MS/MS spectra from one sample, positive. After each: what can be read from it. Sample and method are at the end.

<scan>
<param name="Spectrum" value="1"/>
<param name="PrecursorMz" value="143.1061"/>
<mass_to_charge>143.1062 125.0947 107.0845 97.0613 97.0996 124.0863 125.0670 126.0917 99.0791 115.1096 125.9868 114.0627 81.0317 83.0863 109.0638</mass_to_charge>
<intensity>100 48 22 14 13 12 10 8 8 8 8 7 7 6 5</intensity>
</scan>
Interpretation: Likely formula C8H14O2 ([M+H]+, ion C8H15O2+). Elutes at 110 s.

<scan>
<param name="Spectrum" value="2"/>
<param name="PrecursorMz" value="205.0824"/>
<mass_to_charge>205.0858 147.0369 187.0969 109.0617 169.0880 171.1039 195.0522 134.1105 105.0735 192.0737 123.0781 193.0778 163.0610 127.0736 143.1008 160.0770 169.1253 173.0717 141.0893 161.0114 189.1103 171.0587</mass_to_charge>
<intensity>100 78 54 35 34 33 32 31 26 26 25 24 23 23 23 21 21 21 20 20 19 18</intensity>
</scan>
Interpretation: Formula: undetermined. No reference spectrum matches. Elutes at 112 s.

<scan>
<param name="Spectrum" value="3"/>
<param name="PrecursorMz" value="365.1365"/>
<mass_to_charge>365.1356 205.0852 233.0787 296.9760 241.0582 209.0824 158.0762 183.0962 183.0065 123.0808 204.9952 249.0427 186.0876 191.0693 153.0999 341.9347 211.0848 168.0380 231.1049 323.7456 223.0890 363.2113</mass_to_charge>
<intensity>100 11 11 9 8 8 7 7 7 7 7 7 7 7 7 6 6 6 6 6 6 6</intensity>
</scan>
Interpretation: Ion formula C20H22NaO5+; adduct and structure open. This ion alone may not settle the call. Elutes at 49 s.

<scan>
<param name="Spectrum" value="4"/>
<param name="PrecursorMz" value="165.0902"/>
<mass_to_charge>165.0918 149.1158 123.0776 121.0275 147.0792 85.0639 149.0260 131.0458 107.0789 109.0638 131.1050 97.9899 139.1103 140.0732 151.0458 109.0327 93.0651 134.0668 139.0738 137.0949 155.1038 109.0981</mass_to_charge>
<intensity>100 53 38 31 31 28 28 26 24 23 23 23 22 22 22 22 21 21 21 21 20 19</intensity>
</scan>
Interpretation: Neutral losses: H2O to 147.0792, CO to 137.0949. Formula: undetermined. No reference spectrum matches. Elutes at 118 s.

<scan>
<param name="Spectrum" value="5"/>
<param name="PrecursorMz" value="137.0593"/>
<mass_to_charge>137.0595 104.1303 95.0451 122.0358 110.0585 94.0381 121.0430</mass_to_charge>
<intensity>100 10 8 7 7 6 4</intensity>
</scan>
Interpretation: Best ion formula, uncertain: C8H9O2+. May be an in-source fragment. Elutes at 131 s.

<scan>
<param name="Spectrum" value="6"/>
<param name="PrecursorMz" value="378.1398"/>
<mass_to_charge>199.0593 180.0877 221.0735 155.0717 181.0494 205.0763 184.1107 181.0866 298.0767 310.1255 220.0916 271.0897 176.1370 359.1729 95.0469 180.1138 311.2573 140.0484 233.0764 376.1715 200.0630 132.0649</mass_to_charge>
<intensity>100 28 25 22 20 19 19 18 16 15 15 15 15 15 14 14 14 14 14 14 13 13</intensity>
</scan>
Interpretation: Best ion formula, uncertain: C15H24NO10+. Elutes at 110 s.

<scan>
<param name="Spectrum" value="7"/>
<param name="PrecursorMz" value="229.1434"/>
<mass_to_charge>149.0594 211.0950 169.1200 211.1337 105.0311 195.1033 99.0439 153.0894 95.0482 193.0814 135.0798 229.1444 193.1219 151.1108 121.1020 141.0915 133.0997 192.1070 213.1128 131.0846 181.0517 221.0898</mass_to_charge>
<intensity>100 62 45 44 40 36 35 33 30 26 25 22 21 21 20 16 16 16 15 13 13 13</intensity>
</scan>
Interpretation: Best ion formula, uncertain: C12H21O4+. Elutes at 131 s.

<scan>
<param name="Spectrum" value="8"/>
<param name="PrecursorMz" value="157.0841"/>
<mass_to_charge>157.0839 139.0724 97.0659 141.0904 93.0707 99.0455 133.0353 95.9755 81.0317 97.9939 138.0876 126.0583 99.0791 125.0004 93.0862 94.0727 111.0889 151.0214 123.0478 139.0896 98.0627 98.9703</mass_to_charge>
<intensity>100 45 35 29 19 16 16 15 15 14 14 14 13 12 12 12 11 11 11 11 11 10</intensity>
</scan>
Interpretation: Neutral losses: H2O to 139.0724. Formula: undetermined. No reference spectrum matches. Elutes at 112 s.

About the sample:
Sample origin: Homo sapiens
MS platform: maXis
Preparation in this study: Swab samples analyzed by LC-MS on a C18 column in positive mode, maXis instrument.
Material: skin swab, hand
Method: C18 column, positive mode, maXis
Title: Surferbiome London
MassIVE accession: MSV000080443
